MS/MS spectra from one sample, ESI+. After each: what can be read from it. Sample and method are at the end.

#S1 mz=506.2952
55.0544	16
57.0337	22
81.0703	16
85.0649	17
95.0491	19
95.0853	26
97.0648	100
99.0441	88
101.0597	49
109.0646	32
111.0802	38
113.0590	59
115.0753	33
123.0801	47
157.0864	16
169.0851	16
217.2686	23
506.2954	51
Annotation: Candidate ion formulas, none certain: C24H44NO10+, score 0.53. Assuming C24H44NO10+: main product ions: 169.0851 C9H13O3+, 157.0864 C8H13O3+, 115.0753 C6H11O2+, 113.0590 C6H9O2+, 111.0802 C7H11O+, 109.0646 C7H9O+, 101.0597 C5H9O2+, 99.0441 C5H7O2+, 97.0648 C6H9O+, 95.0853 C7H11+, 95.0491 C6H7O+, 85.0649 C5H9O+, 81.0703 C6H9+, 57.0337 C3H5O+, 55.0544 C4H7+. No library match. It comes off at 14.1 min. Energy setting: 32.

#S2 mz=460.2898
69.0698	26	C5H9+
85.1007	25	C6H13+
93.0698	25	C7H9+
95.0492	26	C6H7O+
95.0854	44	C7H11+
97.0648	100	C6H9O+
99.0437	80	C5H7O2+
100.1119	78
101.0596	35	C5H9O2+
103.0387	29	C4H7O3+
109.0645	43	C7H9O+
109.1009	29	C8H13+
111.0806	47	C7H11O+
113.0594	49	C6H9O2+
115.0752	32	C6H11O2+
123.0803	71
139.0752	25	C8H11O2+
443.2849	29	C23H41NO7+•
Annotation: Best ion formula, uncertain: C23H42NO8+. Estimated probability 0.69. It comes off at 14.3 min. Energy setting: 32.

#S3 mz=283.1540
95.0850	46	C7H11+
97.0647	61	C6H9O+
109.0647	31	C7H9O+
109.1009	31	C8H13+
111.0439	38	C6H7O2+
113.0595	32	C6H9O2+
119.0846	30	C9H11+
121.1003	31
123.0801	92
125.0594	30	C7H9O2+
137.0958	34	C9H13O+
139.0750	32	C8H11O2+
169.0851	24	C9H13O3+
185.0804	26	C9H13O4+
247.1686	28
265.1430	26	C15H21O4+
265.1803	26
283.1525	100	C15H23O5+ precursor
Annotation: Ion C15H23O5+, likely [M+H]+ of C15H22O5; structure open. Estimated probability 0.74. The spectrum may be mixed. It comes off at 13.7 min. Energy setting: 32.
Structure candidates for C15H22O5 [M+H]+, most likely first: artemisinin, CC1CCC2C(C)C(=O)OC3OC4(C)CCC1C32OO4, p=29%; CC(C=CC1(O)C2(C)COC1(C)CC(O)C2)=CC(=O)O, p=9%; CC1CCC23OOC(C)(O2)C2OC3(C1)C(C)C(=O)C2C, p=5%; not listed, p=57%

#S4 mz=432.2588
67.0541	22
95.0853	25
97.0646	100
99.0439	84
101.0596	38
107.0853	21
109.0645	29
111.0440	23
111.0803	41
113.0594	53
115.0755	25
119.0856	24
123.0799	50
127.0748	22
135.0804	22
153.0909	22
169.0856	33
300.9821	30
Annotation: Candidate ion formulas, none certain: C21H38NO8+, score 0.57. Assuming C21H38NO8+: main product ions: 169.0856 C9H13O3+, 153.0909 C9H13O2+, 135.0804 C9H11O+, 127.0748 C7H11O2+, 119.0856 C9H11+, 115.0755 C6H11O2+, 113.0594 C6H9O2+, 111.0803 C7H11O+, 111.0440 C6H7O2+, 109.0645 C7H9O+, 107.0853 C8H11+, 101.0596 C5H9O2+, 99.0439 C5H7O2+, 97.0646 C6H9O+, 95.0853 C7H11+, 67.0541 C5H7+. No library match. It comes off at 14.1 min. Energy setting: 32.

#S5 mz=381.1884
81.0697	5	C6H9+
95.0854	11	C7H11+
97.0646	10	C6H9O+
99.0441	7	C5H7O2+
109.1011	7	C8H13+
111.0804	5	C7H11O+
113.0595	7	C6H9O2+
121.1006	8
123.0415	11	C5H8NaO2+
123.0801	17
137.0576	7	C6H10NaO2+
137.0963	6	C9H13O+
179.1044	6	C9H16NaO2+
209.0780	11	C9H14NaO4+
223.0931	6	C10H16NaO4+
267.1198	8	C12H20NaO5+
301.0034	6
381.1884	100	C18H30NaO7+ precursor
Annotation: Ion C18H30NaO7+, likely [M+Na]+ of C18H30O7; structure open. Estimated probability 0.81. The spectrum may be mixed. It comes off at 14.3 min. Energy setting: 32.

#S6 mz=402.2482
55.0545	19	C4H7+
95.0854	37	C7H11+
97.0647	100	C6H9O+
99.0438	74	C5H7O2+
100.1118	25
101.0599	22	C5H9O2+
109.0647	31	C7H9O+
109.1010	28	C8H13+
111.0805	31	C7H11O+
113.0595	40	C6H9O2+
121.1008	18
123.0795	46
137.0960	26	C9H13O+
157.0854	23	C8H13O3+
169.0853	21	C9H13O3+
367.2115	28	C20H31O6+
385.1792	19
385.2270	20
Annotation: Best ion formula, uncertain: C20H36NO7+. Estimated probability 0.68. It comes off at 14.3 min. Energy setting: 32.

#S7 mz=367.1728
59.0493	9	C3H7O+
81.0701	11	C6H9+
83.0853	10	C6H11+
93.0696	8	C7H9+
95.0853	16	C7H11+
97.0645	18	C6H9O+
99.0436	11	C5H7O2+
107.0852	12	C8H11+
109.1010	15	C8H13+
113.0596	9	C6H9O2+
121.1013	15
123.0414	18	C5H8NaO2+
123.0800	45
137.0575	13	C6H10NaO2+
137.0963	11	C9H13O+
237.1105	17
265.1391	9	C13H22NaO4+
367.1700	100	C17H28NaO7+ precursor
Annotation: Ion C17H28NaO7+, likely [M+Na]+ of C17H28O7; structure open. Another ion of the same compound would help confirm this. Estimated probability 0.75. The spectrum may be mixed. It comes off at 13.9 min. Energy setting: 32.

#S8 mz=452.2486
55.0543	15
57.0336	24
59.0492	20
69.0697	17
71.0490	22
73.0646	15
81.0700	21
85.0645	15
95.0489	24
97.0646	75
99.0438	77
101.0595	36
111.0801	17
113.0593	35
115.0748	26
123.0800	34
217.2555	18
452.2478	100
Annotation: Small ions: 81.0700 C6H9+, 69.0697 C5H9+, 59.0492 C3H7O+, 57.0336 C3H5O+, 55.0543 C4H7+. Candidate ion formulas, none certain: C20H38NO10+, score 0.43. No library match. It comes off at 13.6 min. Energy setting: 32.

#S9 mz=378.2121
55.0544	13	C4H7+
57.0336	24	C3H5O+
59.0492	12	C3H7O+
69.0697	8	C5H9+
71.0490	15	C4H7O+
73.0647	9	C4H9O+
85.0649	17	C5H9O+
95.0854	8	C7H11+
97.0647	39	C6H9O+
99.0439	40	C5H7O2+
101.0596	21	C5H9O2+
111.0800	13	C7H11O+
113.0596	19	C6H9O2+
115.0752	18	C6H11O2+
123.0801	15
131.0699	9	C6H11O3+
141.0904	12	C8H13O2+
378.2109	100	C17H32NO8+ precursor
Annotation: Ion C17H32NO8+, likely [M+NH4]+ of C17H28O8; structure open. This scan alone may not settle the call. Estimated probability 0.72. It comes off at 13.8 min. Energy setting: 32.
Structure candidates for C17H28O8 [M+NH4]+, most likely first: C(OCC(COCC1CO1)(COCC1CO1)COCC1CO1)C1CO1, p=16%; not listed, p=84%

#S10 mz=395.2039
81.0698	24	C6H9+
95.0853	45	C7H11+
97.0646	59	C6H9O+
99.0434	27	C5H7O2+
107.0855	33	C8H11+
109.1007	48	C8H13+
115.0749	25	C6H11O2+
123.0414	62	C5H8NaO2+
123.0801	65
137.0566	40	C6H10NaO2+
179.1032	25	C9H16NaO2+
193.0831	29	C9H14NaO3+
207.0980	45	C10H16NaO3+
209.0774	54	C9H14NaO4+
267.1206	100
300.9789	31
301.0096	23
323.1494	25
Annotation: Ion C19H32NaO7+, likely [M+Na]+ of C19H32O7; structure open. Estimated probability 0.76. The spectrum may be mixed. It comes off at 14.2 min. Energy setting: 32.

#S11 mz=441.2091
95.0854	25	C7H11+
97.0646	34	C6H9O+
99.0440	19	C5H7O2+
111.0802	18	C7H11O+
112.1120	18
121.0619	39	C6H10NaO+
123.0413	100	C5H8NaO2+
123.0801	38
129.1382	20
137.0569	64	C6H10NaO2+
181.0834	33	C8H14NaO3+
193.0831	20	C9H14NaO3+
195.0992	36	C9H16NaO3+
197.0780	26	C8H14NaO4+
237.1094	17	C11H18NaO4+
251.1249	22	C12H20NaO4+
300.9792	27
367.3661	26
Annotation: Best ion formula, uncertain: C20H34NaO9+. Another ion of the same compound would help confirm this. Estimated probability 0.72. The spectrum may be mixed. It comes off at 13.8 min. Energy setting: 32.

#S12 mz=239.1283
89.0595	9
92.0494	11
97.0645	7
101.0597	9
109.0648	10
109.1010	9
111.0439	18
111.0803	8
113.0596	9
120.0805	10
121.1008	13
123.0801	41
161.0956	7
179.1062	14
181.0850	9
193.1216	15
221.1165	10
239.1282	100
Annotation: Neutral losses: CH2O2 to 193.1216, C2H4O2 to 179.1062. Candidate ion formulas, none certain: C13H19O4+, score 0.94. Top candidate: [M+H]+ of C13H18O4. Assuming C13H19O4+: main product ions: 221.1165 C13H17O3+, 193.1216 C12H17O2+, 181.0850 C10H13O3+, 179.1062 C11H15O2+, 161.0956 C11H13O+, 113.0596 C6H9O2+, 111.0803 C7H11O+, 111.0439 C6H7O2+, 109.1010 C8H13+, 109.0648 C7H9O+, 101.0597 C5H9O2+, 97.0645 C6H9O+, 89.0595 C4H9O2+. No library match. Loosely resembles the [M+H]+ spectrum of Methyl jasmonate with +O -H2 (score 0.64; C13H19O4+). The spectrum may be mixed. It comes off at 13.7 min. Energy setting: 32.

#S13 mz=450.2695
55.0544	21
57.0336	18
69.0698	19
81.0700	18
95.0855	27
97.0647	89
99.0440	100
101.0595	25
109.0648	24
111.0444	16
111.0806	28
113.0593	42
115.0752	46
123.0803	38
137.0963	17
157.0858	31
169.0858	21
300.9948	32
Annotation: Candidate ion formulas, none certain: C21H40NO9+, score 0.53. Assuming C21H40NO9+: peaks explained: 169.0858 C9H13O3+, 157.0858 C8H13O3+, 137.0963 C9H13O+, 115.0752 C6H11O2+, 113.0593 C6H9O2+, 111.0806 C7H11O+, 111.0444 C6H7O2+, 109.0648 C7H9O+, 101.0595 C5H9O2+, 99.0440 C5H7O2+, 97.0647 C6H9O+, 95.0855 C7H11+, 81.0700 C6H9+, 69.0698 C5H9+, 57.0336 C3H5O+, 55.0544 C4H7+. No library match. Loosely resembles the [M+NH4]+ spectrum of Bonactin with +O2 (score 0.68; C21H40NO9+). It comes off at 14.2 min. Energy setting: 32.

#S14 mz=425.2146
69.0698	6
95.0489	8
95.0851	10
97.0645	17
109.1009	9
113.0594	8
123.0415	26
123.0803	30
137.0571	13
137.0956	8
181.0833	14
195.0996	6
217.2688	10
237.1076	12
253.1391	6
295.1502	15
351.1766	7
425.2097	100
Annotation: Small ions: 109.1009 C8H13+, 95.0851 C7H11+, 69.0698 C5H9+. Candidate ion formulas, none certain: C20H34NaO8+, score 0.24. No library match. The spectrum may be mixed. It comes off at 14.4 min. Energy setting: 32.

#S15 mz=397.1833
69.0698	29	C5H9+
95.0850	39	C7H11+
97.0644	49	C6H9O+
99.0440	58	C5H7O2+
109.0647	35	C7H9O+
109.1011	36	C8H13+
111.0802	29	C7H11O+
113.0597	31	C6H9O2+
121.0624	35	C6H10NaO+
123.0417	68	C5H8NaO2+
123.0803	85
137.0573	58	C6H10NaO2+
139.0749	34	C8H11O2+
179.1042	35	C9H16NaO2+
207.0989	53	C10H16NaO3+
209.0786	78	C9H14NaO4+
217.2664	39
267.1207	100
Annotation: Ion C18H30NaO8+, likely [M+Na]+ of C18H30O8; structure open. Another ion of the same compound would help confirm this. Estimated probability 0.90. The spectrum may be mixed. It comes off at 14.0 min. Energy setting: 32.

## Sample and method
Species: Mus musculus
Acquired on: Thermo Q Exactive HF hybrid Orbitrap
Medium: standard chow diet
Material: liver
Data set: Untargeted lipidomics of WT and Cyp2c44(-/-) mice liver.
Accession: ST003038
